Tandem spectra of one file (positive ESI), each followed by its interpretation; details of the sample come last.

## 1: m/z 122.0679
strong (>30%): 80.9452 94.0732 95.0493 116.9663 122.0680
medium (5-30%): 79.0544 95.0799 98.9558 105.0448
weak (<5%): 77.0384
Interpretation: Neutral losses: CO to 94.0732. No formula scored well. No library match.

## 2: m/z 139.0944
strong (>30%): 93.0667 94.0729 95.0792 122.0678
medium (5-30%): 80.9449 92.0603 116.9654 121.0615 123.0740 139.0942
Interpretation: Neutral losses: NH3 to 122.0678, CH3NO to 94.0729. No formula scored well. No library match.

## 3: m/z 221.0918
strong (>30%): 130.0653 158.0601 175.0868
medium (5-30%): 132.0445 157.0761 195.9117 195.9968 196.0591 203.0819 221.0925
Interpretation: [M+H]+ of C11H12N2O3; best candidate, uncertain: Oxindolylalanine, NC(CC1C(=O)Nc2ccccc21)C(=O)O. Confidence 0.61.
Structure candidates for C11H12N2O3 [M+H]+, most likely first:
- Oxindolylalanine, NC(CC1C(=O)Nc2ccccc21)C(=O)O (0.61)
- O=C(O)C1CC2c3ccccc3NOC2N1 (0.04)
- 2-(3-amino-2-oxo-3,4-dihydro-1H-quinolin-4-yl)acetic acid, NC1C(=O)Nc2ccccc2C1CC(=O)O (0.04)
- O=C(O)C1CC2(O)c3ccccc3NC2N1 (0.03)
- other (0.28)
Peak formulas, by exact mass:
- 221.0925 = C11H13N2O3+ (precursor)
- 203.0819 = C11H11N2O2+
- 175.0868 = C10H11N2O+
- 158.0601 = C10H8NO+
- 157.0761 = C10H9N2+
- 132.0445 = C8H6NO+
- 130.0653 = C9H8N+

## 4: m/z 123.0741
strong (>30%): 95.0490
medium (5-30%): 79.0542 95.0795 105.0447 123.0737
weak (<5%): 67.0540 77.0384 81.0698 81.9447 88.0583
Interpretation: Neutral losses: CO to 95.0795. No formula scored well. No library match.

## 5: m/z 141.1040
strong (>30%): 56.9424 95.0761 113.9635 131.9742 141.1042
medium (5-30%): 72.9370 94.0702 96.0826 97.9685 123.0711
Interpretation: Neutral losses: CH3NO to 96.0826. No formula scored well. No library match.

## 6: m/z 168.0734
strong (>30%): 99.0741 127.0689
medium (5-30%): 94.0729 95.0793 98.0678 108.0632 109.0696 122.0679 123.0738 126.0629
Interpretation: Neutral losses: C2H2O to 126.0629, CH2O2 to 122.0679, C2H2O3 to 94.0729. No formula scored well. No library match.

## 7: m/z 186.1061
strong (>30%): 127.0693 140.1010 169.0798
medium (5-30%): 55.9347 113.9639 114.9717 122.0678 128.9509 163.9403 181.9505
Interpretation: Neutral losses: NH3 to 169.0798, CH2O2 to 140.1010. No formula scored well. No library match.

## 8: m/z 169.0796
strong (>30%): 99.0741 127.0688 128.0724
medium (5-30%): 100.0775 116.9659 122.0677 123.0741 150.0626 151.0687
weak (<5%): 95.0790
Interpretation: Neutral losses: H2O to 151.0687, C2H2O to 127.0688, CH2O2 to 123.0741. No formula scored well. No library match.

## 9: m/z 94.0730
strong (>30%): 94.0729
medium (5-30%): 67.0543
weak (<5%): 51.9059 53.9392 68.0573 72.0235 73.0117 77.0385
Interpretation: No formula scored well. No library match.

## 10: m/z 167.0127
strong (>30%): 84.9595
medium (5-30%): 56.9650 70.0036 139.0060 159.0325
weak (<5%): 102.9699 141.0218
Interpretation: Reads as inorganic or metal-containing ion. Confidence 0.80.

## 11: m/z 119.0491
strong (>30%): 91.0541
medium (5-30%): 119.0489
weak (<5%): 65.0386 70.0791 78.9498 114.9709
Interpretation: Ion C8H7O+, likely [M+H]+ of C8H6O; structure open. Confidence 0.79.
Structure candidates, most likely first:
- Benzofuran, c1ccc2occc2c1 as [M+H]+ (0.33)
- Phenylacetic acid, O=C(O)Cc1ccccc1 as [M+H-H2O]+ (0.04)
- other (0.63)
Peak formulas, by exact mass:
- 119.0489 = C8H7O+ (precursor)
- 91.0541 = C7H7+

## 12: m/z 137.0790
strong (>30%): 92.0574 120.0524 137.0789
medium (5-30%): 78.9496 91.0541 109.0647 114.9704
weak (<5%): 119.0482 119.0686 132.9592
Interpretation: Neutral losses: NH3 to 120.0524, CH3NO to 92.0574. No formula scored well. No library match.

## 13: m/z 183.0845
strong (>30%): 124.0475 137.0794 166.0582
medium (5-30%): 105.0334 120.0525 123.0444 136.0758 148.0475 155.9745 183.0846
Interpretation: Neutral losses: NH3 to 166.0582, H2O + NH3 to 148.0475, CH2O2 to 137.0794. Candidate ion formulas, none certain: C5H12N4NaO2+, score 0.34. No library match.

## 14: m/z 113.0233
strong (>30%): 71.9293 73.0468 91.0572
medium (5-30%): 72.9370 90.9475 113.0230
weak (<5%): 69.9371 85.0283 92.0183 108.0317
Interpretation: Tentative composition C5H5O3+. This spectrum alone may not be enough to confirm it. Some main peaks are unassigned, so the spectrum may be mixed.

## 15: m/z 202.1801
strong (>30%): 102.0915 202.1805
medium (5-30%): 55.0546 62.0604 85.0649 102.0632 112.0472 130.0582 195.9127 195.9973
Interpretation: Likely 4-Hydroxy-1-(2-hydroxyethyl)-2,2,6,6-tetramethylpiperidine, CC1(C)CC(O)CC(C)(C)N1CCO (C11H23NO2, [M+H]+). Likely class: Piperidines. Confidence 0.73.
Structure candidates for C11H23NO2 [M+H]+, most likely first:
- 4-Hydroxy-1-(2-hydroxyethyl)-2,2,6,6-tetramethylpiperidine, CC1(C)CC(O)CC(C)(C)N1CCO (0.73)
- 1-(2-hydroxyethyl)-2,2,5,6-tetramethylpiperidin-4-ol, CC1C(O)CC(C)(C)N(CCO)C1C (0.04)
- 1-(2-hydroxyethyl)-2,2,5,5-tetramethylpiperidin-4-ol, CC1(C)CN(CCO)C(C)(C)CC1O (0.04)
- other (0.19)
Peak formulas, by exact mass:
- 202.1805 = C11H24NO2+ (precursor)
- 102.0915 = C5H12NO+
- 85.0649 = C5H9O+
- 62.0604 = C2H8NO+
- 55.0546 = C4H7+

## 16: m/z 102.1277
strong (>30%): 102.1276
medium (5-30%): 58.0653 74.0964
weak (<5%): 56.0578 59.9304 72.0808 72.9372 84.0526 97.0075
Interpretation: Likely Triethylamine, CCN(CC)CC (C6H15N, [M+H]+). Confidence 0.73.
Structure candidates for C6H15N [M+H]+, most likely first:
- Triethylamine, CCN(CC)CC (0.73)
- hexylamine, CCCCCCN (0.04)
- other (0.23)
Peak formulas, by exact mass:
- 102.1276 = C6H16N+ (precursor)
- 74.0964 = C4H12N+
- 72.0808 = C4H10N+
- 58.0653 = C3H8N+

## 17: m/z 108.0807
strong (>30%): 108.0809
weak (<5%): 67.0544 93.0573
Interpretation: Composition C7H10N+; not identified further. Confidence 1.00.
Peak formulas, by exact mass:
- 108.0809 = C7H10N+ (precursor)
- 93.0573 = C6H7N+•
- 67.0544 = C5H7+

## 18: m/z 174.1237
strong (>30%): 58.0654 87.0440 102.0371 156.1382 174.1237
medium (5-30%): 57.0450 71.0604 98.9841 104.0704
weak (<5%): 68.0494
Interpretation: Ion C7H16N3O2+, likely [M+H]+ of C7H15N3O2; structure open.

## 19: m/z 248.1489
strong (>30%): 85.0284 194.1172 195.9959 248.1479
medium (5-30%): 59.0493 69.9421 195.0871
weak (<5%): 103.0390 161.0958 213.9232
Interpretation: A weak lead: CAR 4:0;O, C11H21NO5, [M+H]+. Confidence 0.59.
Peak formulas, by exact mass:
- 248.1479 = C11H22NO5+ (precursor)
- 194.1172 = C11H16NO2+
- 103.0390 = C4H7O3+
- 85.0284 = C4H5O2+
- 59.0493 = C3H7O+

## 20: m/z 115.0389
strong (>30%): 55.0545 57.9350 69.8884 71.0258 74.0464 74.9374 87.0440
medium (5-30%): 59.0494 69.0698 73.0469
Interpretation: Ion C5H7O3+, likely [M+H]+ of C5H6O3; structure open. Some main peaks are unassigned, so the spectrum may be mixed.

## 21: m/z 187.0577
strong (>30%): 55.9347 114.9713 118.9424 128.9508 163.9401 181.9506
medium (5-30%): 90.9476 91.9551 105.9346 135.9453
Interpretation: Tentative composition C6H12NaO5+. This spectrum alone may not be enough to confirm it. Some main peaks are unassigned, so the spectrum may be mixed.

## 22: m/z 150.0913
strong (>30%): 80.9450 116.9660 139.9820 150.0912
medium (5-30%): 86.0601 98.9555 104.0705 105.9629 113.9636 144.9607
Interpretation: Tentative composition C9H12NO+. This spectrum alone may not be enough to confirm it. Some main peaks are unassigned, so the spectrum may be mixed.

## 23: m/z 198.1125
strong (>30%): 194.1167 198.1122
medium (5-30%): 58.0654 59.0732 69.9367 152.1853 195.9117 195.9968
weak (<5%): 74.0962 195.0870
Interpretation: Tentative composition C10H16NO3+. This spectrum alone may not be enough to confirm it.

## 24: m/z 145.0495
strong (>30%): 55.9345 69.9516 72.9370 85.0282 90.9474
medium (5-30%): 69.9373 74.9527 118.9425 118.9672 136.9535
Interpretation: Tentative composition C6H9O4+. This spectrum alone may not be enough to confirm it. Some main peaks are unassigned, so the spectrum may be mixed.

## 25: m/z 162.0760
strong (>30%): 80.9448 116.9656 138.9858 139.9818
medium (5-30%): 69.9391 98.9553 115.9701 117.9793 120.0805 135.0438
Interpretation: Tentative composition C6H12NO4+. Some main peaks are unassigned, so the spectrum may be mixed.

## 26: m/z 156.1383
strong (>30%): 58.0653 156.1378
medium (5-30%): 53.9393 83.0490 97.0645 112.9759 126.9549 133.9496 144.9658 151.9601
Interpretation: [M+H]+ of C9H17NO; best candidate, uncertain: Triacetonamine, CC1(C)CC(=O)CC(C)(C)N1. Confidence 0.64.
Structure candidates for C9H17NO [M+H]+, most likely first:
- Triacetonamine, CC1(C)CC(=O)CC(C)(C)N1 (0.64)
- 1-ethyl-2,2-dimethylpiperidin-4-one, CCN1CCC(=O)CC1(C)C (0.06)
- 6-amino-2,6-dimethylhept-2-en-4-one, CC(C)=CC(=O)CC(C)(C)N (0.03)
- 6-amino-2-methyloct-2-en-4-one, CCC(N)CC(=O)C=C(C)C (0.03)
- other (0.24)
Peak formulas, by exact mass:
- 156.1378 = C9H18NO+ (precursor)
- 97.0645 = C6H9O+
- 83.0490 = C5H7O+
- 58.0653 = C3H8N+

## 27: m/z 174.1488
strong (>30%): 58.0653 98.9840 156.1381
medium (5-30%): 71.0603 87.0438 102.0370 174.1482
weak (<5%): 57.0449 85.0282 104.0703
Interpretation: Ion C9H20NO2+, likely [M+H]+ of C9H19NO2; structure open. Confidence 0.79.
Peak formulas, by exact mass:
- 174.1482 = C9H20NO2+ (precursor)
- 156.1381 = C9H18NO+
- 87.0438 = C4H7O2+
- 85.0282 = C4H5O2+
- 58.0653 = C3H8N+

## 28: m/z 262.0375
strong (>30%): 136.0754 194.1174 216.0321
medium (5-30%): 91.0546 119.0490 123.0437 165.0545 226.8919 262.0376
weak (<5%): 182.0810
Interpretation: Likely tyrosine O-sulfate, NC(Cc1ccc(OS(=O)(=O)O)cc1)C(=O)O (C9H11NO6S, [M+H]+). Confidence 0.76.
Structure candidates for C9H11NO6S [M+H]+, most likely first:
- tyrosine O-sulfate, NC(Cc1ccc(OS(=O)(=O)O)cc1)C(=O)O (0.76)
- other (0.24)
Peak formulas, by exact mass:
- 262.0376 = C9H12NO6S+ (precursor)
- 216.0321 = C8H10NO4S+
- 182.0810 = C9H12NO3+ (piece *Oc1ccc(CC(N)C(=O)O)cc1)
- 165.0545 = C9H9O3+
- 136.0754 = C8H10NO+ tyrosine immonium
- 123.0437 = C7H7O2+
- 119.0490 = C8H7O+
- 91.0546 = C7H7+ benzyl/tropylium

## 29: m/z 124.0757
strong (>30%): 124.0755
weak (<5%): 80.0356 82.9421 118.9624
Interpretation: Composition C7H10NO+; not identified further.

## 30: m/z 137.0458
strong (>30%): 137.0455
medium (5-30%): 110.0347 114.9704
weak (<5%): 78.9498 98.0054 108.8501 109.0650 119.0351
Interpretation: Tentative composition C5H5N4O+.

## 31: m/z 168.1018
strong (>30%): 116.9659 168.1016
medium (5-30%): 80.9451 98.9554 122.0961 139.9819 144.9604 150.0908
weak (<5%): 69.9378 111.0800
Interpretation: Tentative composition C9H14NO2+.

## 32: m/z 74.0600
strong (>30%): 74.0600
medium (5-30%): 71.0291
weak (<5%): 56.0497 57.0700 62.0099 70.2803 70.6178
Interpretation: Tentative composition C3H8NO+.

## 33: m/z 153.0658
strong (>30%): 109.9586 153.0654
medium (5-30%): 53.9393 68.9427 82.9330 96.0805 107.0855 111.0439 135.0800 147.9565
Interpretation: Ion C7H9N2O2+, likely [M+H]+ of C7H8N2O2; structure open.

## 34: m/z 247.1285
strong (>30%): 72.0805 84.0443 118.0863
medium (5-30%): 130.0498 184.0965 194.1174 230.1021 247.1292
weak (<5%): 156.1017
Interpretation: Likely gamma-glutamylvaline, CC(C)C(NC(=O)CCC(N)C(=O)O)C(=O)O (C10H18N2O5, [M+H]+). Confidence 0.71.
Structure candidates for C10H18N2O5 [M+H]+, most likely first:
- gamma-glutamylvaline, CC(C)C(NC(=O)CCC(N)C(=O)O)C(=O)O (0.71)
- 2-amino-5-[[(1S)-1-carboxybutyl]amino]-5-oxopentanoic acid, CCCC(NC(=O)CCC(N)C(=O)O)C(=O)O (0.04)
- other (0.25)
Peak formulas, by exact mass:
- 247.1292 = C10H19N2O5+ (precursor)
- 230.1021 = C10H16NO5+
- 184.0965 = C9H14NO3+
- 130.0498 = C5H8NO3+ (piece *C(=O)CCC(N)C(=O)O)
- 118.0863 = C5H12NO2+ (piece *NC(C(=O)O)C(C)C)
- 84.0443 = C4H6NO+
- 72.0805 = C4H10N+ valine immonium
